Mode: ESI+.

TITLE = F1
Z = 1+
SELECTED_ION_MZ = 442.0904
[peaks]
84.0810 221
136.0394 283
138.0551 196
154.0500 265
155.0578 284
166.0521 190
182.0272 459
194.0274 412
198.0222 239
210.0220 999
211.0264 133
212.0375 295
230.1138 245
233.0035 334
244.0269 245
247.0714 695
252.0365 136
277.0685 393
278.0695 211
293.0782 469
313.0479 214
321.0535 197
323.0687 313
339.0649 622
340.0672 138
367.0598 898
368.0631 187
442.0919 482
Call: Losses from the precursor: C5H7NO3 to 313.0479. Low-mass fragments fit 154.0500 C7H8NO3+, 138.0551 C7H8NO2+, 84.0810 C5H10N+. Commonly read as 84.0810 (lysine or pipecolate immonium), though other structures fit. It comes off at 0.7 min.

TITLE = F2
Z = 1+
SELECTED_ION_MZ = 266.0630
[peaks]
84.9605 73
98.9754 136
116.9872 70
120.0808 113 <C8H10N+ (C2H3NaO6 lost)>
136.0618 441
150.0550 188 <C8H8NO2+ (C2H5NaO4 lost)>
158.9967 100
161.0210 999 <C7H6NaO3+ (C3H7NO3 lost)>
162.0263 111
162.9936 67
164.0730 64
166.0498 172 <C8H8NO3+ (C2H5NaO3 lost)>
170.1198 74
176.0181 76 <C5H6NO6+ (C5H7Na lost)>
176.0731 97
177.0094 79
188.1285 112
192.0656 372 <C10H10NO3+ (H3NaO3 lost)>
193.0694 94
193.1002 95
194.0814 87
198.1127 84
220.0879 117
222.0763 140
233.0957 99
234.0375 85 <C9H9NNaO5+ (CH4O lost)>
249.0867 204
266.0627 414 <C10H13NNaO6+ precursor>
Call: Tentative composition C10H13NNaO6+. It comes off at 0.6 min.

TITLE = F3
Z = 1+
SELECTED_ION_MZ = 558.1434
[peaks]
160.0377 32
185.0422 189 <C6H10NaO5+>
203.0525 301 <C6H12NaO6+>
213.0368 296 <C7H10NaO6+>
231.0268 56 <C10H8NaO5+>
231.0475 999 <C7H12NaO7+>
232.0513 97
277.0827 41
303.1309 102 <C13H21NO7+•>
304.1356 44
365.1056 173 <C12H22NaO11+ (C9H7NO4 lost)>
378.0802 102 <C15H17NNaO9+ (C6H12O6 lost)>
393.0535 33
393.1005 644 <C13H22NaO12+ (C8H7NO3 lost)>
394.1044 134
396.0903 363 <C15H19NNaO10+ (C6H10O5 lost)>
397.0938 85
558.1431 962 <C21H29NNaO15+ precursor>
Call: Ion C21H29NNaO15+, likely [M+Na]+ of C21H29NO15; structure open. It comes off at 0.6 min.

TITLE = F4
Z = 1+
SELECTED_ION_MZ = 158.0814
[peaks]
88.9684 50
90.9477 82
97.0076 67
106.9919 73
107.9503 38
112.0757 999 <C6H10NO+ (CH2O2 lost)>
113.0790 86
113.9637 287
114.1277 100
116.0706 417 <C5H10NO2+ (C2H2O lost)>
125.0025 180
125.9610 62
128.9507 213
131.9742 133
135.9454 111
140.0706 70 <C7H10NO2+ (H2O lost)>
146.9613 169
153.9559 96
158.0813 124 <C7H12NO3+ precursor>
Call: [M+H]+ of C7H11NO3; a weak lead is N-acetylproline, CC(=O)N1CCCC1C(=O)O or something close to it. It comes off at 0.5 min.
Structure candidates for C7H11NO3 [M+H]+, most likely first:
- 48% N-acetylproline, CC(=O)N1CCCC1C(=O)O
- 52% none of these

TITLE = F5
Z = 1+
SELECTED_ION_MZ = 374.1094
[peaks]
85.0287 34
86.0965 34
97.0285 32
110.0601 150 <C6H8NO+>
122.0601 43 <C7H8NO+>
123.0440 38
127.0388 77 <C6H7O3+>
138.0550 484 <C7H8NO2+>
139.0390 154 <C7H7O3+>
139.0601 41
140.0685 55
166.0500 999 <C8H8NO3+>
167.0535 105
194.0452 50 <C9H8NO4+ (C6H12O6 lost)>
Call: [M+H]+ of C15H19NO10; probably DIMBOA + O-Hex, COc1ccc2c(c1)OC(OC1OC(CO)C(O)C(O)C1O)C(=O)N2O or a near isomer. It comes off at 0.6 min.
Structure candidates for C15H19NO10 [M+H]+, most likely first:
- 71% DIMBOA + O-Hex, COc1ccc2c(c1)OC(OC1OC(CO)C(O)C(O)C1O)C(=O)N2O
- 7% COc1ccc2c(c1)ON(O)C(=O)C2OC1OC(CO)C(O)C(O)C1O
- 22% none of these

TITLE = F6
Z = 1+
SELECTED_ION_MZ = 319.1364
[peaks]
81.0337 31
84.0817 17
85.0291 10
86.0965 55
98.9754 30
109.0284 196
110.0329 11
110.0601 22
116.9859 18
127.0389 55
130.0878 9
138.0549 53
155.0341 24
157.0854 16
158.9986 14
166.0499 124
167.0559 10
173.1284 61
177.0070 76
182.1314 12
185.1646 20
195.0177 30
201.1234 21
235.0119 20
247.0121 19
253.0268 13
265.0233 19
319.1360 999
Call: Low-mass fragments fit 173.1284 C8H17N2O2+, 138.0549 C7H8NO2+, 127.0389 C6H7O3+, 110.0601 C6H8NO+, 109.0284 C6H5O2+, 86.0965 C5H12N+, 81.0337 C5H5O+. Commonly read as 86.0965 (leucine or isoleucine immonium), though other structures fit. It comes off at 0.6 min.

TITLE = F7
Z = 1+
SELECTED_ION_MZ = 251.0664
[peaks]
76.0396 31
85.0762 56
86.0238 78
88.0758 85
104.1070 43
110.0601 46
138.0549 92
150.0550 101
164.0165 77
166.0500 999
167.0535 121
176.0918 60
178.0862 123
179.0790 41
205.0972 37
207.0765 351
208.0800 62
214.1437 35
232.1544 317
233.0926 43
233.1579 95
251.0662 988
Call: Losses from the precursor: CO2 to 207.0765. Low-mass fragments fit 138.0549 C7H8NO2+, 86.0238 C3H4NO2+. It comes off at 0.6 min.

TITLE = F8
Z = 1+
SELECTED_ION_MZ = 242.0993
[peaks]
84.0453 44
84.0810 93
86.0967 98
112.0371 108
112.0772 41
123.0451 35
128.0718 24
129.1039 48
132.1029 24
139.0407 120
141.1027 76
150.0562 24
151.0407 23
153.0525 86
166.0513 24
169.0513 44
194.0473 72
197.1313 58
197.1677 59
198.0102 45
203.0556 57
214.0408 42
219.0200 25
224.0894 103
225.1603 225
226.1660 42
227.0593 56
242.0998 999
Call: Ion formula C9H17NNaO5+; adduct and structure open. It comes off at 0.6 min.

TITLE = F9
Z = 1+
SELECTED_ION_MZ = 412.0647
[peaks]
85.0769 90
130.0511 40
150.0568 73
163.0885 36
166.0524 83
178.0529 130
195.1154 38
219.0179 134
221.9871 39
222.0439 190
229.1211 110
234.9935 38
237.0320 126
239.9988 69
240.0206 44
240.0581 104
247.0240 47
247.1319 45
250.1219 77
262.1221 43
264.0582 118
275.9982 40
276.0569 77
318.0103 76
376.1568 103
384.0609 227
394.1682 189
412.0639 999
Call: Tentative composition C15H19KNO10+. This ion alone may not settle the call. It comes off at 0.5 min.

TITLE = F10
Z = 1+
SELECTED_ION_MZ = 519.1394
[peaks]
76.0226 90
84.0452 117 <C4H6NO+>
129.0672 91
130.0498 340 <C5H8NO3+>
138.0565 95
161.0233 238 <C9H5O3+>
162.0247 126 <C8H6N2S+•>
166.0501 159 <C8H8NO3+>
171.0110 941 <C7H7O3S+>
177.0329 999
178.0379 106
179.0183 112 <C5H7O7+>
179.0484 259
196.0427 647 <C9H10NO2S+>
197.0298 117
198.0219 333 <C8H8NO3S+>
204.0663 122 <C11H10NO3+>
210.0220 336 <C9H8NO3S+>
213.1233 583 <C10H17N2O3+>
251.0522 264 <C16H11OS+>
277.0797 179 <C17H13N2S+>
288.0695 103 <C15H14NO3S+>
299.0692 294 <C12H15N2O5S+>
306.0805 100
317.0807 309 <C12H17N2O6S+>
337.0545 101
371.0908 167 <C15H19N2O7S+ (C4H8N2O4 lost)>
446.1229 193 <C17H24N3O9S+ (C2H3NO2 lost)>
Call: Ion C19H27N4O11S+, likely [M+H]+ of C19H26N4O11S; structure open. It comes off at 0.6 min.

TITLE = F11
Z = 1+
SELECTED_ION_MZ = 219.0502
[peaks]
75.0443 301 <C3H7O2+ (C5H4O5 lost)>
87.0441 127 <C4H7O2+ (C4H4O5 lost)>
89.0234 61 <C3H5O3+ (C5H6O4 lost)>
90.0550 54
103.0390 573 <C4H7O3+ (C4H4O4 lost)>
104.0423 33
116.0125 81
131.0340 120 <C5H7O4+ (C3H4O3 lost)>
139.0389 37
159.0289 999 <C6H7O5+ (C2H4O2 lost)>
160.0323 79
187.0238 117 <C7H7O6+ (CH4O lost)>
202.1083 32
219.0499 86 <C8H11O7+ precursor>
Call: Ion C8H11O7+, likely [M+H]+ of C8H10O7; structure open. It comes off at 0.7 min.

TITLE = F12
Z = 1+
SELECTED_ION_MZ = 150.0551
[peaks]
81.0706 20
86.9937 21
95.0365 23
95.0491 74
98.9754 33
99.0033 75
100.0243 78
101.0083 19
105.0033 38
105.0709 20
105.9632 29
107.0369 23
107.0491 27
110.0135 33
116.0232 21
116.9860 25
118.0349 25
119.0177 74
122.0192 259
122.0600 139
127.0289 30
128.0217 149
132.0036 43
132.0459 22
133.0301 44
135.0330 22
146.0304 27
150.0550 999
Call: Ion C8H8NO2+, likely [M+H]+ of C8H7NO2; structure open. It comes off at 0.6 min.

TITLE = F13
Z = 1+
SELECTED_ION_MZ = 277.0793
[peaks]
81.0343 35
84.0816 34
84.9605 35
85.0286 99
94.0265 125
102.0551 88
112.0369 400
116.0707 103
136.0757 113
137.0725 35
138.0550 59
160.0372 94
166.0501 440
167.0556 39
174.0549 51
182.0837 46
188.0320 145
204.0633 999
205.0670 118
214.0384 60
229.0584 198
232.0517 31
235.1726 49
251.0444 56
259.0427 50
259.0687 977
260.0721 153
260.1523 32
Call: Losses from the precursor: H2O to 259.0687. Low-mass fragments fit 138.0550 C7H8NO2+, 136.0757 C8H10NO+, 116.0707 C5H10NO2+, 102.0551 C4H8NO2+, 85.0286 C4H5O2+. Candidate ion formulas, none certain: C11H14N2NaO5+ 0.45; C11H12F3N2O3+ 0.30; C6H18N2O8P+ 0.24. It comes off at 0.6 min.

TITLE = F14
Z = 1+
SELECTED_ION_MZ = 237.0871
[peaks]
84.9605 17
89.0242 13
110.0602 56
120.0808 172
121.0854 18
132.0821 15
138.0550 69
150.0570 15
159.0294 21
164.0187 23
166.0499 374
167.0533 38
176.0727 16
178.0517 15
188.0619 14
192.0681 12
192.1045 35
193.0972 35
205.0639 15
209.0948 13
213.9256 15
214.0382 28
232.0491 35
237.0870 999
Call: Reads as calcium adduct ion (CaC5H17N4O4+). It comes off at 0.6 min.

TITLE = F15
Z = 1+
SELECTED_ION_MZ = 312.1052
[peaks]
84.9598 209
85.0285 240 <C4H5O2+>
97.0285 60 <C5H5O2+>
99.0442 31
102.9703 50
109.0286 40 <C6H5O2+>
122.0600 48 <C7H8NO+ (C7H10O6 lost)>
127.0391 72 <C6H7O3+ (C8H11NO4 lost)>
138.0549 55 <C7H8NO2+ (C7H10O5 lost)>
139.0392 77 <C7H7O3+ (C7H11NO4 lost)>
150.0551 999 <C8H8NO2+ (C6H10O5 lost)>
151.0583 97
162.0572 33
166.0521 67
180.0880 383
181.0936 30
219.0179 44
240.0172 52
245.0007 55
258.0326 36
263.0073 108
268.0127 55
Call: Tentative composition C14H18NO7+. It comes off at 0.6 min.

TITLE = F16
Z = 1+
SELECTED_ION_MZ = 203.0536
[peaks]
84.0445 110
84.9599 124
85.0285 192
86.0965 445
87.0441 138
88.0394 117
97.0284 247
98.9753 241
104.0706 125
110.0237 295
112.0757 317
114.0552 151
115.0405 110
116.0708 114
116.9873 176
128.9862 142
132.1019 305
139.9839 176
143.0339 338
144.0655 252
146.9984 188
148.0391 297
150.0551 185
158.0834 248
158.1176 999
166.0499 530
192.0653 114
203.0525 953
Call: Low-mass fragments fit 143.0339 C6H7O4+, 110.0237 C5H4NO2+, 97.0284 C5H5O2+, 87.0441 C4H7O2+, 85.0285 C4H5O2+, 84.0445 C4H6NO+. It comes off at 0.5 min.

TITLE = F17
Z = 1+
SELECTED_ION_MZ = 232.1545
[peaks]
81.0344 28 <C5H5O+ (C6H17NO3 lost)>
84.0818 32
84.9598 45
85.0286 46 <C4H5O2+ (C7H17NO2 lost)>
86.0966 75 <C5H12N+ (C6H10O4 lost)>
88.1132 28
97.0284 45 <C5H5O2+ (C6H17NO2 lost)>
100.1132 43
102.0559 24 <C4H8NO2+ (C7H14O2 lost)>
121.0284 50 <C7H5O2+ (C4H17NO2 lost)>
127.0405 35
131.9518 30
132.1035 32
146.9980 43
158.0811 52 <C7H12NO3+ (C4H10O lost)>
158.9977 22
165.0097 46
173.9637 26
176.0918 263 <C7H14NO4+ (C4H8 lost)>
177.0967 23
185.9638 32
187.1464 28
188.1311 29
205.0045 27
210.9544 44
214.1439 209 <C11H20NO3+ (H2O lost)>
215.1501 34
232.1544 999 <C11H22NO4+ precursor>
Call: Ion formula C11H22NO4+; adduct and structure open. A better scan would help confirm this. It comes off at 0.5 min.

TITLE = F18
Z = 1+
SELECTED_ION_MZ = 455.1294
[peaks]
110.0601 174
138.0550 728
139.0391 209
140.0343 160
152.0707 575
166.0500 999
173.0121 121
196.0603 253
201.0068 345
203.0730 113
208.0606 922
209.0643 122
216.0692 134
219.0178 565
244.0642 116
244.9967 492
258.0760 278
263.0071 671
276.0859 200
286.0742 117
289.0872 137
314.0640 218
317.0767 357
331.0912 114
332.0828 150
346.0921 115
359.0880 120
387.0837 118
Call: Reads as calcium adduct ion (CaC13H27N4O11+). It comes off at 0.7 min.

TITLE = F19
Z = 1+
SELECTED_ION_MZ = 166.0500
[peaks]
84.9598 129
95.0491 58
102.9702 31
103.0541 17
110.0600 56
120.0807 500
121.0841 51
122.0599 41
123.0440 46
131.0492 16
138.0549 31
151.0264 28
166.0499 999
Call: Tentative composition C8H8NO3+. A better scan would help confirm this. It comes off at 0.6 min.

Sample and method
Organism: Zea mays
Acquired on: Q-Exactive
Preparation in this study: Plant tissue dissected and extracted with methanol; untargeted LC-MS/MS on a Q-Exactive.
Material: corn plant tissue
Extract: methanol
Treatment: untreated control
Dataset: Corn-Bacillus Interaction V
Keywords: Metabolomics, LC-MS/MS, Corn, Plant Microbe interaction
